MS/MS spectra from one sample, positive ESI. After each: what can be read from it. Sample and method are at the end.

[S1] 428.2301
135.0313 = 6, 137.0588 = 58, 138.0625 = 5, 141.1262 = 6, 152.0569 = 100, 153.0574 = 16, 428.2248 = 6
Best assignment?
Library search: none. No confident formula. It comes off at 4.9 min.

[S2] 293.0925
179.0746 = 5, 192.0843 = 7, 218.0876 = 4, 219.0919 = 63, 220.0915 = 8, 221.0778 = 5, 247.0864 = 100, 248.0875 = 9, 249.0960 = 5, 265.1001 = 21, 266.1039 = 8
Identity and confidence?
Best ion formula, uncertain: C17H13N2O3+. The call may need more than this one scan. Estimated probability 0.66. It comes off at 5.5 min.
Fragment ions: m/z 247.0864 C16H11N2O+ loss of CH2O2; m/z 219.0919 C15H11N2+ loss of C2H2O3
Structure candidates for C17H12N2O3 [M+H]+, most likely first: Cc1ccc(-c2nc(C(=O)O)cc3c2[nH]c2ccccc23)o1 (in silico), p=11%; O=C(O)Cc1c2ccccc2n2c1[nH]c(=O)c1ccccc12, p=4%; none of these, p=85%

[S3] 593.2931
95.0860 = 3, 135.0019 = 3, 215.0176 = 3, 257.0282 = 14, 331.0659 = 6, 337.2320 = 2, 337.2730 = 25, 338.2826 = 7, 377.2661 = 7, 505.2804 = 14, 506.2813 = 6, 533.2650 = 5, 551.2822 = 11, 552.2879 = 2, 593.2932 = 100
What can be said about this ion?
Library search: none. No confident formula. Neutral losses: C2H2O to 551.2822. By mass alone: 95.0860 C7H11+. It comes off at 8.4 min.

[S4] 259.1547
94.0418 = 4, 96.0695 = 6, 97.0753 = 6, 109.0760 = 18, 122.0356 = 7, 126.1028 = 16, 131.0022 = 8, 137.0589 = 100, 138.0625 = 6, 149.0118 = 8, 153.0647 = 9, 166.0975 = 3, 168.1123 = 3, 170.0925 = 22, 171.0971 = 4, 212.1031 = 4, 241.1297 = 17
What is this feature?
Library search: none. No confident formula. By mass alone: 126.1028 C6H12N3+, 109.0760 C6H9N2+. It comes off at 4.1 min.

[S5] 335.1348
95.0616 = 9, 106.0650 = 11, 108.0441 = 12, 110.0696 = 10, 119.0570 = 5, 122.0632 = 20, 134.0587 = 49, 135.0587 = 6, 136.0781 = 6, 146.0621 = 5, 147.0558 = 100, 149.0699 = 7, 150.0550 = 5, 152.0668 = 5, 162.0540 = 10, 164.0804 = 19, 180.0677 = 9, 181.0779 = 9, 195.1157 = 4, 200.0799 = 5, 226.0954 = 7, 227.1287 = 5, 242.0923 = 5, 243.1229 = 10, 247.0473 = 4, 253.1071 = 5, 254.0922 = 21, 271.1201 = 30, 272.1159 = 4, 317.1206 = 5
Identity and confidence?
C15H19N4O5+; most likely C15H18N4O5 as [M+H]+. No structure assigned. Estimated probability 0.74. It comes off at 0.7 min.
Fragment ions: m/z 254.0922 C14H12N3O2+ loss of CH7NO3; m/z 253.1071 C13H17O5+ loss of C2H2N4; m/z 242.0923 C13H12N3O2+ loss of C2H7NO3; m/z 152.0668 C3H10N3O4+; m/z 150.0550 C8H8NO2+; m/z 149.0699 C8H9N2O+; m/z 147.0558 C8H7N2O+; m/z 134.0587 C6H6N4+•; m/z 108.0441 C6H6NO+; m/z 106.0650 C7H8N+

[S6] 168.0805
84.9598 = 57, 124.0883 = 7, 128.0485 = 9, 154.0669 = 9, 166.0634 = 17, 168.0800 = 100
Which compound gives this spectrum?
Best ion formula, uncertain: C12H10N+. May be an in-source fragment. It comes off at 2.6 min.

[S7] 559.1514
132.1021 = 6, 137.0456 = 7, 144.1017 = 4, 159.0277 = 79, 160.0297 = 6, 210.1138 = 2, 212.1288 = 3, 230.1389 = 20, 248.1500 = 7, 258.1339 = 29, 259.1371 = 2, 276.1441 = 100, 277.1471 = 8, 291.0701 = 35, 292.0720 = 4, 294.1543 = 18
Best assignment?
Ion formula C20H24N8NaO10+; adduct and structure open. Estimated probability 0.98. It comes off at 0.4 min.
Fragment ions: m/z 230.1389 C11H20NO4+; m/z 159.0277 C5H4N4NaO+; m/z 144.1017 C7H14NO2+; m/z 137.0456 C5H5N4O+; m/z 132.1021 C6H14NO2+
Structure candidates for C10H12N4O5 [2M+Na]+, most likely first: Inosine, O=c1nc[nH]c2c1ncn2C1OC(CO)C(O)C1O, p=30%; none of these, p=70%

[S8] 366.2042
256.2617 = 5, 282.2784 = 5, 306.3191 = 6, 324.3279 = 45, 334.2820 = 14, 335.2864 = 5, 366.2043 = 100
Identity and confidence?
Ion formula C21H29NNaO3+; adduct and structure open. Another ion of the same compound would help confirm this. It comes off at 7.5 min.

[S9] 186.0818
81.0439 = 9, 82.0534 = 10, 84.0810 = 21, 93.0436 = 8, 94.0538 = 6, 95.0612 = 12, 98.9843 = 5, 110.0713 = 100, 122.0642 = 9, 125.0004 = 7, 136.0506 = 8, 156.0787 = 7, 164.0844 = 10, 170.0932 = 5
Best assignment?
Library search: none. No confident formula. By mass alone: 110.0713 C5H8N3+. Possible markers: 110.0713 (histidine immonium). It comes off at 0.2 min.

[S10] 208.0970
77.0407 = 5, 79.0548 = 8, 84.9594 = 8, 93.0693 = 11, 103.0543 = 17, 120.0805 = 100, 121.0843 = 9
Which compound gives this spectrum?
Likely N-acetylphenylalanine, CC(=O)NC(Cc1ccccc1)C(=O)O (C11H13NO3, [M+H]+). Estimated probability 0.88. It comes off at 3.6 min.
Fragment ions: m/z 120.0805 C8H10N+ phenylalanine immonium; m/z 103.0543 C8H7+; m/z 93.0693 C7H9+ (*Cc1ccccc1); m/z 79.0548 C6H7+ (*c1ccccc1)
Structure candidates for C11H13NO3 [M+H]+, most likely first: N-acetylphenylalanine, CC(=O)NC(Cc1ccccc1)C(=O)O, p=88%; none of these, p=12%

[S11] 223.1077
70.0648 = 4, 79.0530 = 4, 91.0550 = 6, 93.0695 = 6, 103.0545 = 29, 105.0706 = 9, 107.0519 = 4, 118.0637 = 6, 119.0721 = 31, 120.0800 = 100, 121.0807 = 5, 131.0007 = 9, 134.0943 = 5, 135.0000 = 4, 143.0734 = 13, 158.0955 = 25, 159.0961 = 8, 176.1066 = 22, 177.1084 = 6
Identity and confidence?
C11H15N2O3+; most likely C11H14N2O3 as [M+H]+. No structure assigned. Estimated probability 0.72. It comes off at 0.9 min.
Fragment ions: m/z 143.0734 C10H9N+•; m/z 120.0800 C8H10N+; m/z 119.0721 C8H9N+•; m/z 105.0706 C8H9+; m/z 103.0545 C8H7+; m/z 93.0695 C7H9+; m/z 91.0550 C7H7+

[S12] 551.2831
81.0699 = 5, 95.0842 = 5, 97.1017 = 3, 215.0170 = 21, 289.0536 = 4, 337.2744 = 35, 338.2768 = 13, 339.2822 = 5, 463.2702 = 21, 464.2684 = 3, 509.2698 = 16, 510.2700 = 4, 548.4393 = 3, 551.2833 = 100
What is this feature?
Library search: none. No confident formula. By mass alone: 97.1017 C7H13+, 81.0699 C6H9+. It comes off at 8.0 min.

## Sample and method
Source given for the study: food metagenome
Mass spectrometer: maXis
Preparation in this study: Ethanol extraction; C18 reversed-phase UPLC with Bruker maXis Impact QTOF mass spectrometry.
Method: C18 RP-UPLC, Bruker maXis Impact QTOF
Material: food
Extract: ethanol
Project: ONR - Human Diet - QTOF
